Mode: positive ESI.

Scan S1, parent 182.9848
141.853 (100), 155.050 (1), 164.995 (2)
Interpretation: Likely inorganic or metal-containing ion. Confidence 0.80. Retention time: 13.9 min. CE 35.

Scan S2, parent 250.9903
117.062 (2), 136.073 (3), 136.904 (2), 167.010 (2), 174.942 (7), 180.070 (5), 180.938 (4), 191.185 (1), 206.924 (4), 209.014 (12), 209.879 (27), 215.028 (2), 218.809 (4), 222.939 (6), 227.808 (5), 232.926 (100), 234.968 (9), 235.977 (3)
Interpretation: Likely inorganic or metal-containing ion. Confidence 0.65. Retention time: 13.8 min. CE 35.

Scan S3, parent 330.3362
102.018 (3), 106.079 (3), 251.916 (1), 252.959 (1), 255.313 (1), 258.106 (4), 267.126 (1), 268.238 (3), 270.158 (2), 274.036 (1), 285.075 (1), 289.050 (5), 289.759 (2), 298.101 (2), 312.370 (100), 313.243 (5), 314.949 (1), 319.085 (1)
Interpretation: Tentative composition C20H44NO2+. Some main peaks are unassigned, so the spectrum may be mixed. Retention time: 14.2 min. CE 35.

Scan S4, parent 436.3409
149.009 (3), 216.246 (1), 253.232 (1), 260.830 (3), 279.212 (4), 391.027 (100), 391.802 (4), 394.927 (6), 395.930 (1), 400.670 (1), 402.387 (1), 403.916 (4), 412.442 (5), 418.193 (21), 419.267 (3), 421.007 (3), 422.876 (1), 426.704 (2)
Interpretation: Tentative composition C26H46NO4+. A better scan would help confirm this. Some main peaks are unassigned, so the spectrum may be mixed. Retention time: 14.6 min. CE 35.

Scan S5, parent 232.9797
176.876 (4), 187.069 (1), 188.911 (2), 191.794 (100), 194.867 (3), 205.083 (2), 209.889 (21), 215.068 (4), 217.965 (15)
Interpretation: Likely inorganic or metal-containing ion. Confidence 0.65. Retention time: 13.9 min. CE 35.

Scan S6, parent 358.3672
102.023 (4), 228.924 (1), 232.935 (1), 269.050 (1), 286.340 (3), 297.204 (1), 314.340 (5), 315.232 (5), 317.049 (2), 321.911 (1), 330.825 (3), 338.414 (1), 340.357 (100, C22H46NO+), 341.399 (17), 348.777 (4)
Interpretation: Tentative composition C22H48NO2+. Confidence 0.88. Retention time: 13.7 min. CE 35.

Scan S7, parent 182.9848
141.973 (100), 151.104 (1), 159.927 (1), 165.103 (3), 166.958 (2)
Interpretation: Likely inorganic or metal-containing ion. Confidence 0.80. Retention time: 14.4 min. CE 35.

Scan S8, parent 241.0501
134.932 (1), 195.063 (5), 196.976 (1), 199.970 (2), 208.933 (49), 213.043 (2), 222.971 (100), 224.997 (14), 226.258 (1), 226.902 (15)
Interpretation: Likely inorganic or metal-containing ion. Confidence 0.65. Retention time: 14.8 min. CE 35.

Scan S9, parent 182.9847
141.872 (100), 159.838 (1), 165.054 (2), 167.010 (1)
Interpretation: Likely inorganic or metal-containing ion. Confidence 0.65. The spectrum may be mixed. Retention time: 15.2 min. CE 35.

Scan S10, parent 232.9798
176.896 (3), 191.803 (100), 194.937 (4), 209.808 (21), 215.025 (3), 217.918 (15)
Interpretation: Likely inorganic or metal-containing ion. Confidence 0.80. Retention time: 13.4 min. CE 35.

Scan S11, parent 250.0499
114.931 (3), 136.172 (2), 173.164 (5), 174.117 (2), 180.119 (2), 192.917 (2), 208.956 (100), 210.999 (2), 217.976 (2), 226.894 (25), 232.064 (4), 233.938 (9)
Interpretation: Likely inorganic or metal-containing ion. Confidence 0.65. Retention time: 14.9 min. CE 35.

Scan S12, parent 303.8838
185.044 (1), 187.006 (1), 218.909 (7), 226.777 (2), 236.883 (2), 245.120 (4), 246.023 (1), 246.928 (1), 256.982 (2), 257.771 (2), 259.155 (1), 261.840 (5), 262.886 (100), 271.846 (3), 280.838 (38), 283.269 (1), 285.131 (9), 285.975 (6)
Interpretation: Likely inorganic or metal-containing ion. Confidence 0.65. Retention time: 13.9 min. CE 35.

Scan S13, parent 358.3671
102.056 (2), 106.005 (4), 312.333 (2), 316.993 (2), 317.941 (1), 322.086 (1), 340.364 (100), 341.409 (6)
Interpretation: Tentative composition C22H48NO2+. A better scan would help confirm this. Some main peaks are unassigned, so the spectrum may be mixed. Retention time: 15.3 min. CE 35.

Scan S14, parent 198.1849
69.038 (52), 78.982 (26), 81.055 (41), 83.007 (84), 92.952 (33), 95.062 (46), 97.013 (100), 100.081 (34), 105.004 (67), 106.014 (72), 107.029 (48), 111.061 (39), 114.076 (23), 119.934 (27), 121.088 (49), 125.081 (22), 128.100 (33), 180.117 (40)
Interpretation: Tentative composition C12H24NO+. Some main peaks are unassigned, so the spectrum may be mixed. Retention time: 14.6 min. CE 35.

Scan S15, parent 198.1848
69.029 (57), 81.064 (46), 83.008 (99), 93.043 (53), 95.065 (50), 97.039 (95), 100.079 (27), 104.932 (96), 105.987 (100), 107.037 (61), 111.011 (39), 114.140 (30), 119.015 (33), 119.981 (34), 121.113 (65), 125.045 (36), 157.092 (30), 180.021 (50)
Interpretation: Tentative composition C12H24NO+. Some main peaks are unassigned, so the spectrum may be mixed. Retention time: 13.7 min. CE 35.

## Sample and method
Mass spectrometer: LTQ-FT (Thermo Fisher Scientific)
Run details: blank or medium control
Dataset: LC-MS analysis of parsley
